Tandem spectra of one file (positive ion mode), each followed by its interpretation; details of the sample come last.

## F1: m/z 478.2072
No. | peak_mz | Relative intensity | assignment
1 | 209.081 | 100 | C11H13O4+
2 | 207.065 | 74 | C11H11O4+
3 | 210.089 | 36 | C11H14O4+•
4 | 177.054 | 25 | C10H9O3+
5 | 192.079 | 23 | C11H12O3+•
6 | 181.086 | 22 | C10H13O3+
7 | 191.070 | 16 | C11H11O3+
8 | 149.061 | 16 | C9H9O2+
9 | 182.094 | 9 | 
10 | 153.091 | 9 | C9H13O2+
11 | 179.070 | 5 | C10H11O3+
12 | 450.539 | 4 | 
13 | 125.059 | 4 | C7H9O2+
14 | 93.034 | 4 | 
Call: Ion formula probably C24H32NO9+. RT 4.4 min.

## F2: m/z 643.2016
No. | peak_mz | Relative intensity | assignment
1 | 207.065 | 100 | C11H11O4+
2 | 275.091 | 37 | C15H15O5+
3 | 175.039 | 19 | C10H7O3+
4 | 177.055 | 19 | C10H9O3+
5 | 257.081 | 14 | C15H13O4+
6 | 351.109 | 5 | C17H19O8+
Call: Ion C32H35O14+, likely [M+H]+ of C32H34O14; structure open. RT 4.4 min.

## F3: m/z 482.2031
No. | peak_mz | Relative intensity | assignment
1 | 206.094 | 100 | C12H14O3+•
2 | 224.104 | 76 | C12H16O4+•
3 | 153.128 | 58 | C10H17O+
4 | 194.094 | 45 | C11H14O3+•
5 | 223.097 | 17 | C12H15O4+
6 | 197.045 | 16 | C9H9O5+
7 | 391.139 | 16 | C20H23O8+ (loss of C3H9NO2)
8 | 403.139 | 11 | C21H23O8+ (loss of C2H9NO2)
9 | 373.129 | 9 | C20H21O7+ (loss of C3H11NO3)
10 | 192.078 | 9 | 
11 | 191.070 | 8 | C11H11O3+
12 | 135.117 | 8 | C10H15+
13 | 181.086 | 7 | C10H13O3+
14 | 133.049 | 6 | C5H9O4+
Call: Ion formula probably C23H32NO10+. A better scan would help confirm this. RT 4.5 min.

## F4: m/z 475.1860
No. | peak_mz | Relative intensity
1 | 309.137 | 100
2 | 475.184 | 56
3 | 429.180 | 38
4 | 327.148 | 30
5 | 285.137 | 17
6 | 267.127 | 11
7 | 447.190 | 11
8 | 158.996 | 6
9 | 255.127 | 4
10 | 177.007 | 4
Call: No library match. No confident formula. Neutral losses: CO to 447.190, CH2O2 to 429.180. RT 4.5 min.

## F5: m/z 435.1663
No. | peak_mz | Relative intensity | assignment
1 | 233.081 | 100 | C13H13O4+
2 | 417.155 | 98 | C22H25O8+ (loss of H2O)
3 | 167.071 | 94 | C9H11O3+
4 | 181.050 | 60 | C9H9O4+
5 | 389.151 | 31 | 
6 | 263.091 | 24 | C14H15O5+ (loss of C8H12O4)
7 | 221.081 | 17 | C12H13O4+
8 | 399.147 | 14 | 
9 | 251.091 | 13 | C13H15O5+ (loss of C9H12O4)
10 | 387.142 | 13 | 
11 | 181.086 | 12 | C10H13O3+
12 | 189.091 | 11 | C12H13O2+
13 | 367.116 | 11 | C21H19O6+ (loss of CH8O3)
14 | 360.155 | 10 | 
Call: Tentatively Ciwujiatone, COc1cc(C(=O)C2COC(c3cc(OC)c(O)c(OC)c3)C2CO)cc(OC)c1O or a related isomer (C22H26O9, [M+H]+). RT 4.5 min.
Candidates for C22H26O9 [M+H]+, with the chance of each: Ciwujiatone, COc1cc(C(=O)C2COC(c3cc(OC)c(O)c(OC)c3)C2CO)cc(OC)c1O 42% | COc1cc(C2OCC3C2COC3(O)c2cc(OC)c(O)c(OC)c2)cc(OC)c1O (in silico) 3% | other 55%

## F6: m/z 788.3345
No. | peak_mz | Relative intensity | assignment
1 | 143.070 | 100 | C7H11O3+
2 | 215.107 | 90 | C14H15O2+
3 | 205.122 | 85 | C13H17O2+
4 | 125.060 | 84 | C7H9O2+
5 | 179.070 | 74 | C10H11O3+
6 | 233.117 | 64 | C14H17O3+
7 | 187.112 | 54 | C13H15O+
8 | 173.096 | 40 | C12H13O+
9 | 147.044 | 34 | C9H7O2+
10 | 191.107 | 30 | C12H15O2+
11 | 251.128 | 29 | C14H19O4+
12 | 145.101 | 26 | C11H13+
13 | 97.065 | 19 | C6H9O+
14 | 395.170 | 17 | C20H27O8+
Call: Ion formula probably C36H54NO18+. RT 4.8 min.

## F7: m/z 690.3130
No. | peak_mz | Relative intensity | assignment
1 | 209.081 | 100 | C11H13O4+
2 | 167.070 | 59 | C9H11O3+
3 | 181.086 | 16 | C10H13O3+
4 | 177.055 | 16 | C10H9O3+
5 | 191.070 | 7 | C11H11O3+
6 | 251.008 | 7 | 
7 | 429.968 | 7 | 
8 | 149.060 | 7 | C9H9O2+
9 | 545.590 | 6 | 
10 | 523.933 | 6 | 
Call: Ion C35H48NO13+, likely [M+NH4]+ of C35H44O13; structure open. RT 4.8 min.

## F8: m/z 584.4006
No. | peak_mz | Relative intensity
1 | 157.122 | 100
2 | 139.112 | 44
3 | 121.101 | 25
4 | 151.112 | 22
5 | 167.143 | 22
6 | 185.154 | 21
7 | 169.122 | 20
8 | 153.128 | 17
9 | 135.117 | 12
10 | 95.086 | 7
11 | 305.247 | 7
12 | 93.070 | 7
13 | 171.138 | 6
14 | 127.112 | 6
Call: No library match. Formula candidates: C28H58NO11+ (score 0.48, explains 94%). By mass alone: 153.128 C10H17O+, 135.117 C10H15+, 127.112 C8H15O+, 121.101 C9H13+, 95.086 C7H11+, 93.070 C7H9+. RT 4.9 min.

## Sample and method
Organism or sample type: Phoenix dactylifera
Mass spectrometer: Orbitrap Fusion
Sample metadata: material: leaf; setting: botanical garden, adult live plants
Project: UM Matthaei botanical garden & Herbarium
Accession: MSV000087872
